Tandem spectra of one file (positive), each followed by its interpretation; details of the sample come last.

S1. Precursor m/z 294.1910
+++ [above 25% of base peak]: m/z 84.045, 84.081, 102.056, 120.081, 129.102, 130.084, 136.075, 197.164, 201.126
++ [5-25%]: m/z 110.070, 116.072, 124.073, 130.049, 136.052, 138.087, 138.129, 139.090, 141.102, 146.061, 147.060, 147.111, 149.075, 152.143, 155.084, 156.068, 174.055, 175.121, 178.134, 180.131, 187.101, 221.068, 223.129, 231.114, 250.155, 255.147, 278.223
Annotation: Low-mass fragments fit 147.111 C6H15N2O2+, 138.129 C9H16N+, 116.072 C5H10NO2+, 102.056 C4H8NO2+, 84.081 C5H10N+. Commonly read as 84.081 (lysine or pipecolate immonium), though other structures fit. No confident formula. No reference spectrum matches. tR 2.0 min.

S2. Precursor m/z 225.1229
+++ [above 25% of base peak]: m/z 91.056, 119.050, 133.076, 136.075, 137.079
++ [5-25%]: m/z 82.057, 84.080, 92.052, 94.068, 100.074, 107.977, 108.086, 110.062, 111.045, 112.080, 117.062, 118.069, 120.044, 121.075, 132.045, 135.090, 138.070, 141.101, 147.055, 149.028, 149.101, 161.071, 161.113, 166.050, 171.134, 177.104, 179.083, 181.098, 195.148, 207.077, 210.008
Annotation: Ion formula probably C11H17N2O3+. Estimated probability 0.89. tR 2.0 min.
Assigned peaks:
- 84.080 C5H10N+
- 91.056 C7H7+
- 111.045 C6H7O2+
- 119.050 C8H7O+
- 120.044 C7H6NO+
- 121.075 C7H9N2+
- 132.045 C8H6NO+ (loss of C3H11NO2)
- 133.076 C8H9N2+ (loss of C3H8O3)
- 136.075 C8H10NO+ (loss of C3H7NO2)
- 141.101 C7H13N2O+ (loss of C4H4O2)
- 147.055 C8H7N2O+ (loss of C3H10O2)
- 161.071 C9H9N2O+ (loss of C2H8O2)
- 166.050 C8H8NO3+ (loss of C3H9N)
- 177.104 C10H13N2O+ (loss of CH4O2)
- 179.083 C9H11N2O2+ (loss of C2H6O)
- 181.098 C9H13N2O2+ (loss of C2H4O)

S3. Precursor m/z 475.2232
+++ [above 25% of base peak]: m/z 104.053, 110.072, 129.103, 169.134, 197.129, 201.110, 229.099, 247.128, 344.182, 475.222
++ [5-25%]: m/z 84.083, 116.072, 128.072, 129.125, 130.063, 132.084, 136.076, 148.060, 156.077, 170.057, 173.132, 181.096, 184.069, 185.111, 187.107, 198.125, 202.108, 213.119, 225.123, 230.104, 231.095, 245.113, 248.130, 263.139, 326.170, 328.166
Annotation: Low-mass fragments fit 116.072 C5H10NO2+. No confident formula. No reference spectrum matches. tR 2.1 min.

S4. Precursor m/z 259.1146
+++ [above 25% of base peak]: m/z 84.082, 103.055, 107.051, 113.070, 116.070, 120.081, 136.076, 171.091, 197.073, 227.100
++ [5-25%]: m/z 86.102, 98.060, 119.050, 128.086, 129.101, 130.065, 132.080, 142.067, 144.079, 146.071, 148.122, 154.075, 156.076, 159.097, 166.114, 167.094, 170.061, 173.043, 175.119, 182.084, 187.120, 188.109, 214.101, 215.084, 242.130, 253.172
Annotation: Low-mass fragments fit 116.070 C5H10NO2+, 84.082 C5H10N+. Commonly read as 84.082 (lysine or pipecolate immonium), though other structures fit. No confident formula. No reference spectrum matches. tR 2.1 min.

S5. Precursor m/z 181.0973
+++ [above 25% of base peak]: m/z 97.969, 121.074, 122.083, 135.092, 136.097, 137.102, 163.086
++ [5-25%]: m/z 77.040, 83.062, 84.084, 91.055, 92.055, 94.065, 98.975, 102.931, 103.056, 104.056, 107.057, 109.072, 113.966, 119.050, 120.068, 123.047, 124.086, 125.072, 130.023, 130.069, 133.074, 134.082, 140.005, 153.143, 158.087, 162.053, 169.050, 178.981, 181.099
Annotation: Ion formula probably C9H13N2O2+. Possibly formed in the source. Some main peaks are unassigned, so the spectrum may be mixed. tR 2.2 min.

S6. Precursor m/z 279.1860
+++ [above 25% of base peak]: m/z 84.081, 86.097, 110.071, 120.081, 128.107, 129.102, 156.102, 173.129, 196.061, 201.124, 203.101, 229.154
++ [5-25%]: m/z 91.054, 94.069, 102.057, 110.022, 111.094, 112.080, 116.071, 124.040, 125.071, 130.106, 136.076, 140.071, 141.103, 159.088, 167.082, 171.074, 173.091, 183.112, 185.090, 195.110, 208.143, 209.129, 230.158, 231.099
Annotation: Low-mass fragments fit 116.071 C5H10NO2+, 102.057 C4H8NO2+, 86.097 C5H12N+, 84.081 C5H10N+. Commonly read as 86.097 (leucine or isoleucine immonium), 84.081 (lysine or pipecolate immonium), though other structures fit. No confident formula. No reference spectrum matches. tR 2.6 min.

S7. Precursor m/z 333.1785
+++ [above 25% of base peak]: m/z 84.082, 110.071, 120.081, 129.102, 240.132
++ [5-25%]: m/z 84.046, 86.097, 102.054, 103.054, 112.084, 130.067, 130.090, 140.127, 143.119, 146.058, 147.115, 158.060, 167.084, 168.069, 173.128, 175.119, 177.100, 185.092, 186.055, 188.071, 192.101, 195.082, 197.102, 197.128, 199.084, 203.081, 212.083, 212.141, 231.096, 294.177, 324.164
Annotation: Ion formula probably C16H26N2NaO4+. This ion alone may not settle the call. Estimated probability 0.58. tR 2.7 min.
Assigned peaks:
- 84.046 C4H6NO+
- 84.082 C5H10N+
- 86.097 C5H12N+
- 102.054 C4H8NO2+
- 103.054 C8H7+
- 120.081 C8H10N+
- 129.102 C6H13N2O+
- 143.119 C7H15N2O+
- 146.058 C7H9NNaO+
- 173.128 C8H17N2O2+
- 175.119 C9H16N2Na+
- 186.055 C9H9NNaO2+
- 188.071 C9H11NNaO2+
- 195.082 C14H11O+
- 199.084 C10H12N2NaO+

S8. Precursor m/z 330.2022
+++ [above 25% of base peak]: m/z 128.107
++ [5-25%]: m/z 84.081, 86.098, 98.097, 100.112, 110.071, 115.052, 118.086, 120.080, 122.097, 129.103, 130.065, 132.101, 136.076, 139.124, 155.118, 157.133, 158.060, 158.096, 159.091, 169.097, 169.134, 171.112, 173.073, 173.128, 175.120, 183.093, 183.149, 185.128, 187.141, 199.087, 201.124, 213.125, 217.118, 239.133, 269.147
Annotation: Ion formula probably C15H28N3O5+. Estimated probability 0.57. tR 2.8 min.
Assigned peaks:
- 84.081 C5H10N+
- 86.098 C5H12N+
- 98.097 C6H12N+
- 100.112 C6H14N+
- 110.071 C5H8N3+
- 115.052 C4H7N2O2+
- 118.086 C5H12NO2+
- 120.080 C8H10N+
- 122.097 C8H12N+
- 128.107 C7H14NO+
- 129.103 C6H13N2O+
- 130.065 C9H8N+
- 132.101 C6H14NO2+
- 136.076 C8H10NO+
- 139.124 C8H15N2+
- 155.118 C8H15N2O+
- 157.133 C8H17N2O+
- 158.060 C10H8NO+
- 158.096 C11H12N+
- 159.091 C10H11N2+
- 169.097 C8H13N2O2+
- 169.134 C9H17N2O+
- 171.112 C8H15N2O2+
- 173.073 C10H9N2O+
- 173.128 C8H17N2O2+
- 183.093 C12H11N2+
- 183.149 C10H19N2O+
- 185.128 C9H17N2O2+
- 199.087 C12H11N2O+
- 201.124 C9H17N2O3+
- 213.125 C10H17N2O3+
- 217.118 C9H17N2O4+
- 269.147 C13H21N2O4+ (loss of C2H7NO)

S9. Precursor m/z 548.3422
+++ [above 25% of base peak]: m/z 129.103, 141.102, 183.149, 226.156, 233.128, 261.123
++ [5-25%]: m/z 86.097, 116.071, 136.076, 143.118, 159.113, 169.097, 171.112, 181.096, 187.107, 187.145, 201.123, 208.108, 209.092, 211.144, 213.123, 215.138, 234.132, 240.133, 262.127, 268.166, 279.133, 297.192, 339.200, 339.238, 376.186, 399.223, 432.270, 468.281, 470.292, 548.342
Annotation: Low-mass fragments fit 116.071 C5H10NO2+, 86.097 C5H12N+. No confident formula. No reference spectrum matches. tR 2.9 min.

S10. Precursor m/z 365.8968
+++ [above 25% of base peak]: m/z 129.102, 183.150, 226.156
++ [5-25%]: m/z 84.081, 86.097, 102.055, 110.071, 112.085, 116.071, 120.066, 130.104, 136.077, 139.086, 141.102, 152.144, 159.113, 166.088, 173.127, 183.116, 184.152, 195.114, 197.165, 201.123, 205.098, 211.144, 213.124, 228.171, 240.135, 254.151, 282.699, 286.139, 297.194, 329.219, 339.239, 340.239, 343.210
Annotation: Low-mass fragments fit 116.071 C5H10NO2+, 102.055 C4H8NO2+, 86.097 C5H12N+, 84.081 C5H10N+. Commonly read as 86.097 (leucine or isoleucine immonium), 84.081 (lysine or pipecolate immonium), though other structures fit. No confident formula. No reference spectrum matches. tR 2.9 min.

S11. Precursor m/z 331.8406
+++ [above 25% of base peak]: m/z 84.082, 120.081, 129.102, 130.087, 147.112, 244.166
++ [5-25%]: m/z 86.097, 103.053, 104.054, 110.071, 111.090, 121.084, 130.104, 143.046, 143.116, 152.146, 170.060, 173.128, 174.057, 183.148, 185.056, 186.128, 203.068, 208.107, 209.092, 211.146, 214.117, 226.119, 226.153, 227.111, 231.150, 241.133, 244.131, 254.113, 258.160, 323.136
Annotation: Low-mass fragments fit 86.097 C5H12N+, 84.082 C5H10N+. Commonly read as 86.097 (leucine or isoleucine immonium), 84.082 (lysine or pipecolate immonium), though other structures fit. No confident formula. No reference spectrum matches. tR 2.9 min.

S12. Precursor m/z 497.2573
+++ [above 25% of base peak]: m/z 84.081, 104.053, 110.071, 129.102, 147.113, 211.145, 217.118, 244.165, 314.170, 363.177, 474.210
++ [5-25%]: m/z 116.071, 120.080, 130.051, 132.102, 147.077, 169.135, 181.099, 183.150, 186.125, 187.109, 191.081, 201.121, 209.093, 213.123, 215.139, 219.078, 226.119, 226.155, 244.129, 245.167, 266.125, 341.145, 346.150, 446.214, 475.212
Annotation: Low-mass fragments fit 116.071 C5H10NO2+, 84.081 C5H10N+. Commonly read as 84.081 (lysine or pipecolate immonium), though other structures fit. No confident formula. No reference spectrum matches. tR 2.9 min.

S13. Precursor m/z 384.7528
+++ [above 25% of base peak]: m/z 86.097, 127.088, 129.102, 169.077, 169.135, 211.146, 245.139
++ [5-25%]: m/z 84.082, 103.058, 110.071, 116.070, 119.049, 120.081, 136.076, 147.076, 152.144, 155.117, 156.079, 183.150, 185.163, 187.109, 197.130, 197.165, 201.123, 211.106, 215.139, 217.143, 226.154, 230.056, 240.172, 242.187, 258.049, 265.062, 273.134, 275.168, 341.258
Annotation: Low-mass fragments fit 169.135 C9H17N2O+, 152.144 C10H18N+, 116.070 C5H10NO2+, 86.097 C5H12N+, 84.082 C5H10N+. Commonly read as 86.097 (leucine or isoleucine immonium), 84.082 (lysine or pipecolate immonium), though other structures fit. No confident formula. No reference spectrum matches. tR 3.0 min.

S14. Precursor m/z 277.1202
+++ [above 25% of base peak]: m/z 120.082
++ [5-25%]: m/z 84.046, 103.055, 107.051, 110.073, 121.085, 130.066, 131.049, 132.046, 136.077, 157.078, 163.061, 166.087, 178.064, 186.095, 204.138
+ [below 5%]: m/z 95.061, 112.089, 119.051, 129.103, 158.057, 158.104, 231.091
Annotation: Ion formula probably C14H17N2O4+. This scan alone may not settle the call. Estimated probability 0.73. tR 3.1 min.
Assigned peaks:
- 84.046 C4H6NO+
- 103.055 C8H7+
- 107.051 C7H7O+
- 120.082 C8H10N+
- 129.103 C6H13N2O+
- 130.066 C9H8N+
- 131.049 C9H7O+
- 132.046 C8H6NO+
- 136.077 C8H10NO+
- 166.087 C9H12NO2+
- 178.064 C13H8N+ (loss of CH9NO4)

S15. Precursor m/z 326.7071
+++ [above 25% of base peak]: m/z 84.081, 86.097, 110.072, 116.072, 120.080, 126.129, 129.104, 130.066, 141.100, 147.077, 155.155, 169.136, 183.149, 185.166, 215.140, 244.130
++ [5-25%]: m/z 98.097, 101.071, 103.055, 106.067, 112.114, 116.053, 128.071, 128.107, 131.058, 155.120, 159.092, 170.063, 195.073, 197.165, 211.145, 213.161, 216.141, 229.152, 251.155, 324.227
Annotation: Low-mass fragments fit 126.129 C8H16N+, 116.072 C5H10NO2+, 101.071 C4H9N2O+, 98.097 C6H12N+, 86.097 C5H12N+, 84.081 C5H10N+. Commonly read as 86.097 (leucine or isoleucine immonium), 84.081 (lysine or pipecolate immonium), though other structures fit. No confident formula. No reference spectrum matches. tR 3.1 min.

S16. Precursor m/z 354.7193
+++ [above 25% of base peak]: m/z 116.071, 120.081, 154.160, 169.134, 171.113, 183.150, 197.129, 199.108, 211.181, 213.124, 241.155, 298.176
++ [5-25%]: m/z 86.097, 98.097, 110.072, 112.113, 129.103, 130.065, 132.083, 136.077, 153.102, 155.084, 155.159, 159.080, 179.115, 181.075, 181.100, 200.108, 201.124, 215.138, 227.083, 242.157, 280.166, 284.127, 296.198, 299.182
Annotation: Low-mass fragments fit 154.160 C10H20N+, 116.071 C5H10NO2+, 112.113 C7H14N+, 98.097 C6H12N+, 86.097 C5H12N+. No confident formula. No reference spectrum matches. tR 3.2 min.

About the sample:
Source given for the study: environmental samples
Mass spectrometer: maXis
Preparation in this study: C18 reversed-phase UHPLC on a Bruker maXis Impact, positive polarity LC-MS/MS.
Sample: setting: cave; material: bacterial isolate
Project: Cave Bacteria Metabolic Profiling
